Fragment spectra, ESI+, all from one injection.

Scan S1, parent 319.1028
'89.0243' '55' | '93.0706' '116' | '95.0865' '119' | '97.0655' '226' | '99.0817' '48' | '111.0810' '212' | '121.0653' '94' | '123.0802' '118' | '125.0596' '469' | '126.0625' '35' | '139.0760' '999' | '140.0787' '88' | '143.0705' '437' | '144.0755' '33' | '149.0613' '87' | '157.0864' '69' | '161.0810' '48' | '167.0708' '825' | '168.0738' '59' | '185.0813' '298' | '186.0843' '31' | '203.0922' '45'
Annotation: Tentative formulas, best first: C13H19O9+ (87% of fragment height). Top candidate: [M+H]+ of C13H18O9. Assuming C13H19O9+: assigned ions: 203.0922 C9H15O5+, 185.0813 C9H13O4+, 167.0708 C9H11O3+, 161.0810 C7H13O4+, 157.0864 C8H13O3+, 149.0613 C9H9O2+, 143.0705 C7H11O3+, 139.0760 C8H11O2+, 125.0596 C7H9O2+, 123.0802 C8H11O+, 121.0653 C8H9O+, 111.0810 C7H11O+, 99.0817 C6H11O+, 97.0655 C6H9O+, 95.0865 C7H11+, 93.0706 C7H9+, 89.0243 C3H5O3+. Neutral losses: C6H8O6 to 143.0705. RT = 190 s

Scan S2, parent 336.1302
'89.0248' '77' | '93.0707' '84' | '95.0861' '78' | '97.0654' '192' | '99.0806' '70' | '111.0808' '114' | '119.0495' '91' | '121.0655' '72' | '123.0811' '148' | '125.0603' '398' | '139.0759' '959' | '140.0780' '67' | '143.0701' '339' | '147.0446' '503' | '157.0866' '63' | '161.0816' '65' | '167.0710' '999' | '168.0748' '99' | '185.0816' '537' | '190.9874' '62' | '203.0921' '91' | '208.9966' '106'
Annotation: Tentative formulas, best first: C13H22NO9+ (80% of fragment height). Assuming C13H22NO9+: main product ions: 203.0921 C9H15O5+, 185.0816 C9H13O4+, 167.0710 C9H11O3+, 161.0816 C7H13O4+, 157.0866 C8H13O3+, 147.0446 C9H7O2+, 143.0701 C7H11O3+, 139.0759 C8H11O2+, 125.0603 C7H9O2+, 123.0811 C8H11O+, 121.0655 C8H9O+, 119.0495 C8H7O+, 111.0808 C7H11O+, 99.0806 C6H11O+, 97.0654 C6H9O+, 95.0861 C7H11+, 93.0707 C7H9+, 89.0248 C3H5O3+. RT = 191 s

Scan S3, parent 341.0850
'119.0494' '22' = C8H7O+ | '129.0712' '8' = C10H9+ | '137.0600' '20' = C8H9O2+ | '139.0790' '11' | '147.0445' '206' = C9H7O2+ | '148.0489' '22' | '157.0130' '19' = C6H5O5+ | '163.0739' '9' = C8H12NaO2+ | '165.0532' '11' = C7H10NaO3+ | '187.0751' '15' | '189.0899' '15' = C10H14NaO2+ | '199.0226' '12' = C6H8NaO6+ | '217.0866' '17' | '225.0737' '200' = C9H14NaO5+ | '226.0768' '13' | '227.0761' '9' | '240.0698' '8' | '251.1136' '11' | '279.0984' '9' | '296.1039' '9' | '323.0732' '15' | '341.0845' '999' = C13H18NaO9+ (precursor)
Annotation: Ion formula probably C13H18NaO9+. (p = 0.62). RT = 192 s

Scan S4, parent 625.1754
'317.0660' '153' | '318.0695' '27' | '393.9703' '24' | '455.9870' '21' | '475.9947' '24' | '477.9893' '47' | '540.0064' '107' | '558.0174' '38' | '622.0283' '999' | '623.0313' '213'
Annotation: Composition C28H33O16+; not identified further. Much of the strong signal is not assigned to this ion. RT = 196 s

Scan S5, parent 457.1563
'85.0297' '190' = C4H5O2+ | '87.0465' '42' | '97.0297' '188' = C5H5O2+ | '103.0416' '49' | '109.0309' '50' | '115.0389' '150' = C5H7O3+ | '119.0499' '40' | '127.0397' '293' = C6H7O3+ | '128.0437' '43' | '133.0504' '285' = C5H9O4+ | '145.0501' '415' = C6H9O4+ | '147.0450' '999' = C9H7O2+ | '148.0493' '112' | '163.0396' '189' = C9H7O3+ | '163.0608' '172' = C6H11O5+ | '165.0545' '36' | '241.0785' '36' | '259.0836' '52' = C11H15O7+ | '261.1254' '33' | '277.1041' '44' | '293.1049' '143' = C15H17O6+ | '303.0532' '105'
Annotation: Ion formula probably C17H29O14+. (p = 0.76). RT = 203 s

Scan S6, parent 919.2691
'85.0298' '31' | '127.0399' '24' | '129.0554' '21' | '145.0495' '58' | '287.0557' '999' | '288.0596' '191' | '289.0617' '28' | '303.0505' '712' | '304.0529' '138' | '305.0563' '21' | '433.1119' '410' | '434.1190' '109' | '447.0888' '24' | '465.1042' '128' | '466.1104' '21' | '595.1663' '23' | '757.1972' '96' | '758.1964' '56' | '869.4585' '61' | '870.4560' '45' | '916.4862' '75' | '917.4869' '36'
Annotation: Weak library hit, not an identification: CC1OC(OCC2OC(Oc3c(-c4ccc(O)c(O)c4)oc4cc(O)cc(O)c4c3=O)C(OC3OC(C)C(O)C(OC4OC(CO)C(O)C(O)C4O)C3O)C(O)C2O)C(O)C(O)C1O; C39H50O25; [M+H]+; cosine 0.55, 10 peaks. RT = 205 s

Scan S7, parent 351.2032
'119.0497' '51' = C8H7O+ | '128.1194' '47' = C6H14N3+ | '147.0445' '144' = C9H7O2+ | '153.0192' '29' | '175.0398' '465' = C10H7O3+ | '176.0427' '46' | '207.0656' '999' = C11H11O4+ | '208.0695' '124' | '278.1392' '46' = C15H20NO4+ loss of C2H7N3 | '351.2027' '90' = C17H27N4O4+ (precursor)
Annotation: Likely formula C17H26N4O4 ([M+H]+, ion C17H27N4O4+). Likely class: Cinnamic acids and derivatives. (p = 0.84). RT = 206 s.
Structure candidates for C17H26N4O4 [M+H]+, most likely first: CNC(=N)NCCCCNC(=O)C=Cc1cc(OC)c(O)c(OC)c1 (in silico) 0.11 | none of these 0.89

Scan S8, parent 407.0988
'119.0504' '118' = C8H7O+ | '137.0937' '40' | '147.0445' '999' = C9H7O2+ | '148.0444' '103' | '243.0474' '48' | '303.0839' '39'
Annotation: Ion formula probably C19H19O10+. (p = 0.73). RT = 207 s

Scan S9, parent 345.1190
'93.0725' '123' | '99.0464' '64' | '121.1028' '137' = C9H13+ | '137.0616' '236' | '153.0196' '50' = C7H5O4+ | '165.0546' '295' = C9H9O3+ | '175.0785' '61' | '183.0654' '999' = C9H11O4+ | '184.0692' '94'
Annotation: Ion formula probably C15H21O9+. Another ion of the same compound would help confirm this. (p = 0.54). RT = 210 s

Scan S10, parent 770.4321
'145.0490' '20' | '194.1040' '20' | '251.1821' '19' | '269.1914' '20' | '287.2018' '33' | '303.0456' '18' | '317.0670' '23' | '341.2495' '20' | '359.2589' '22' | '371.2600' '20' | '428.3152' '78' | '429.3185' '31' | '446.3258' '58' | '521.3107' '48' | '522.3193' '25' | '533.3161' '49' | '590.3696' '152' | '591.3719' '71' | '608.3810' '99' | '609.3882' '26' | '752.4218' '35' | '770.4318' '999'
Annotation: Neutral losses: H2O to 752.4218, C6H10O5 to 608.3810, C6H12O6 to 590.3696, C12H20O10 to 446.3258. RT = 210 s

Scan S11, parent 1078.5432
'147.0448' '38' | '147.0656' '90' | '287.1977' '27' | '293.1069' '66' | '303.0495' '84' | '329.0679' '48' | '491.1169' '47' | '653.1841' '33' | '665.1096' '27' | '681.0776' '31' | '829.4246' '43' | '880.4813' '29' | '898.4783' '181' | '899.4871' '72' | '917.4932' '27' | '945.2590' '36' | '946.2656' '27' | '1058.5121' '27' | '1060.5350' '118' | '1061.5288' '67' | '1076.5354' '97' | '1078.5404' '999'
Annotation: Neutral losses: H2O to 1060.5350, C6H12O6 to 898.4783. RT = 212 s

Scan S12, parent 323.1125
'85.0292' '63' = C4H5O2+ | '111.0438' '61' = C6H7O2+ | '117.0345' '127' = C8H5O+ | '127.0349' '87' | '145.0293' '679' = C9H5O2+ | '146.0315' '127' | '149.0598' '85' = C9H9O2+ | '153.0143' '40' | '177.0559' '999' = C10H9O3+ | '178.0584' '121' | '303.0474' '42'
Annotation: Tentatively COc1cc(C=CC(=O)OC2C(C)OC(O)C(O)C2O)ccc1O or a related isomer (C16H20O8, [M+H-H2O]+). Likely class: Cinnamic acids and derivatives. (p = 0.52). RT = 212 s.
Structure candidates for C16H20O8 [M+H-H2O]+, most likely first: COc1cc(C=CC(=O)OC2C(C)OC(O)C(O)C2O)ccc1O 0.23 | COc1cc(C=CC(=O)OC2C(O)C(C)OC(O)C2O)ccc1O 0.06 | COc1cc(C=CC(=O)OC2C(O)OC(C)C(O)C2O)ccc1O 0.06 | none of these 0.65

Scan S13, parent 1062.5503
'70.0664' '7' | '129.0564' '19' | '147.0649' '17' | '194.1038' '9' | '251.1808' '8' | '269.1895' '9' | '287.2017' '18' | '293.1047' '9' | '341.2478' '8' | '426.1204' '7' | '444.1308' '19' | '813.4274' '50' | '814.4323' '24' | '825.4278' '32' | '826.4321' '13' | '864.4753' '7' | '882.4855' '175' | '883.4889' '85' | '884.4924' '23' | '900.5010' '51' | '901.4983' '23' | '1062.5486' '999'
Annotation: Neutral losses: C6H10O5 to 900.5010, C6H12O6 to 882.4855. RT = 215 s

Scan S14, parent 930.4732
'126.0560' '8' = C6H8NO2+ | '129.0556' '20' = C6H9O3+ | '144.0667' '10' = C6H10NO3+ | '147.0663' '24' = C6H11O4+ | '251.1814' '8' = C19H23+ | '269.1918' '9' = C19H25O+ | '287.2025' '11' = C19H27O2+ | '406.2767' '18' = C27H36NO2+ | '424.2866' '48' = C27H38NO3+ | '425.2901' '14' | '442.2978' '33' = C27H40NO4+ | '443.3010' '10' | '460.3087' '17' = C27H42NO5+ | '829.4253' '24' = C41H65O17+ | '830.4290' '10' | '886.4838' '34' = C44H72NO17+ loss of CO2 | '887.4876' '16' | '894.4528' '14' = C45H68NO17+ loss of 2 H2O | '912.4627' '100' = C45H70NO18+ loss of H2O | '913.4655' '52' | '914.4695' '16' | '930.4734' '999' = C45H72NO19+ (precursor)
Annotation: Ion formula probably C45H72NO19+. (p = 0.64). RT = 216 s

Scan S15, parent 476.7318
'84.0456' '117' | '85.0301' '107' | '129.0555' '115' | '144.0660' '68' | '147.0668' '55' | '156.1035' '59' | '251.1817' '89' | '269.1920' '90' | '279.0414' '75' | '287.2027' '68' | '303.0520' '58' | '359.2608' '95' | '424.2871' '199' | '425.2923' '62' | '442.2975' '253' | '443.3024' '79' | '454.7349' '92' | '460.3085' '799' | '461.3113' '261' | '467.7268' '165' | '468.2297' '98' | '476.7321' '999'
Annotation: By mass alone: 156.1035 C8H14NO2+, 144.0660 C6H10NO3+, 129.0555 C6H9O3+, 84.0456 C4H6NO+. RT = 216 s

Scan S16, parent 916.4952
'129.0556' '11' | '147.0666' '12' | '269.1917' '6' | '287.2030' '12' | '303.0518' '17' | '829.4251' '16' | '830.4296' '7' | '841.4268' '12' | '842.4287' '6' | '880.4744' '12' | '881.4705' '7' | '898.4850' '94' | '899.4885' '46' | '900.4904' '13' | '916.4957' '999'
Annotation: Neutral losses: H2O to 898.4850, 2 H2O to 880.4744. By mass alone: 129.0556 C6H9O3+. RT = 218 s

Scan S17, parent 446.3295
'70.0673' '11' | '130.0878' '10' | '142.1249' '15' | '145.1035' '14' | '251.1821' '40' | '269.1919' '58' = C19H25O+ | '270.1960' '12' | '281.2280' '10' | '287.2029' '102' = C19H27O2+ | '288.2067' '24' | '341.2505' '14' = C23H33O2+ | '359.2613' '45' = C23H35O3+ loss of C4H9NO | '360.2646' '12' | '371.2616' '34' = C24H35O3+ loss of C3H9NO | '392.2965' '16' = C27H38NO+ loss of 3 H2O | '410.3086' '232' = C27H40NO2+ loss of 2 H2O | '411.3112' '70' | '412.3148' '10' | '428.3191' '360' = C27H42NO3+ loss of H2O | '429.3227' '102' | '430.3246' '16' | '446.3299' '999' = C27H44NO4+ (precursor)
Annotation: Ion formula probably C27H44NO4+. (p = 0.82). RT = 218 s

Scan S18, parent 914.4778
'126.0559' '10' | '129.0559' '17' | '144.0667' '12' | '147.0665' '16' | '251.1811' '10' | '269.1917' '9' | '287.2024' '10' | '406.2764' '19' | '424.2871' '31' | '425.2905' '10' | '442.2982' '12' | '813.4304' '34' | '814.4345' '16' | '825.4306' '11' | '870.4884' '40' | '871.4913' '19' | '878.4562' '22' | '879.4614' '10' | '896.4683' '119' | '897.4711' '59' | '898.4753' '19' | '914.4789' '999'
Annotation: Neutral losses: H2O to 896.4683, 2 H2O to 878.4562, CO2 to 870.4884. By mass alone: 144.0667 C6H10NO3+, 129.0559 C6H9O3+, 126.0559 C6H8NO2+. RT = 221 s

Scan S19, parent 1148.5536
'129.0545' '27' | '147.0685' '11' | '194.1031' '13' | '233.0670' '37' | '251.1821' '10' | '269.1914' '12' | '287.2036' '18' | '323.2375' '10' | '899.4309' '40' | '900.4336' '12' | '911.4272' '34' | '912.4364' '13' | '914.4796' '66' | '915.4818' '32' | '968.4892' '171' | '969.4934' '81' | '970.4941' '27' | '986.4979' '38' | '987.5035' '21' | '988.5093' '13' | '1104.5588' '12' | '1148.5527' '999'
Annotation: Neutral losses: C6H12O6 to 968.4892. RT = 221 s

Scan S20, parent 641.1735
'84.0455' '51' | '144.0679' '44' | '147.0469' '151' | '317.0680' '999' = C16H13O7+ | '318.0718' '148' | '330.6560' '95' | '331.1631' '56' | '339.6618' '106' | '348.6707' '121' | '349.1704' '78' | '385.6811' '42' | '386.1794' '48' | '426.6908' '94' | '460.3121' '74' | '479.1198' '83' = C22H23O12+ | '499.7220' '256' | '500.2206' '163' | '533.0328' '45' | '591.3519' '44' | '606.3669' '51' | '622.3610' '63' | '638.3878' '56'
Annotation: Tentatively Isorhamnetin-3,7-di-O-glucoside, COc1cc(-c2oc3cc(OC4OC(CO)C(O)C(O)C4O)cc(O)c3c(=O)c2OC2OC(CO)C(O)C(O)C2O)ccc1O or a related isomer (C28H32O17, [M+H]+). Likely class: Flavonoids. (p = 0.59). RT = 221 s

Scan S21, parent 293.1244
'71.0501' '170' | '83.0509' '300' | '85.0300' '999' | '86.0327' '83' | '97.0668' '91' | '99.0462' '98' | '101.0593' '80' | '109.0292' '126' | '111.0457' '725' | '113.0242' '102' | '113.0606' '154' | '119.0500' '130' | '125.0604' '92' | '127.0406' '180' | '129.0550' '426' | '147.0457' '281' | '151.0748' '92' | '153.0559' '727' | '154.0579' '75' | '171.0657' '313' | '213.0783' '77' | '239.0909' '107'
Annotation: Neutral losses: C6H12O6 to 113.0606. By mass alone: 125.0604 C7H9O2+, 113.0606 C6H9O2+, 113.0242 C5H5O3+, 71.0501 C4H7O+. RT = 223 s

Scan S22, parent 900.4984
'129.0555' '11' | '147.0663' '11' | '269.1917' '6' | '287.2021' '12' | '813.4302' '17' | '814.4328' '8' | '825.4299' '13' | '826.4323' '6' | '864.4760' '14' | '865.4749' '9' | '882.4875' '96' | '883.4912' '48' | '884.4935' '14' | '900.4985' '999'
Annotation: Neutral losses: H2O to 882.4875, 2 H2O to 864.4760. By mass alone: 129.0555 C6H9O3+. RT = 224 s

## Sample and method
Source given for the study: food metagenome
Mass spectrometer: maXis
Preparation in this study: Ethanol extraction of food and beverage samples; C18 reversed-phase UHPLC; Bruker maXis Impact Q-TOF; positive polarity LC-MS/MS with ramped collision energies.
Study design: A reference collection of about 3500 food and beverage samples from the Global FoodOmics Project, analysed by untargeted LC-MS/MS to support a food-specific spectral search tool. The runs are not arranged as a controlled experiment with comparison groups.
Material: food and beverage
Method: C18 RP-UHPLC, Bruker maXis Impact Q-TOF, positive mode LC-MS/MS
Extract: ethanol
Dataset: Global Foodomics dataset 3500
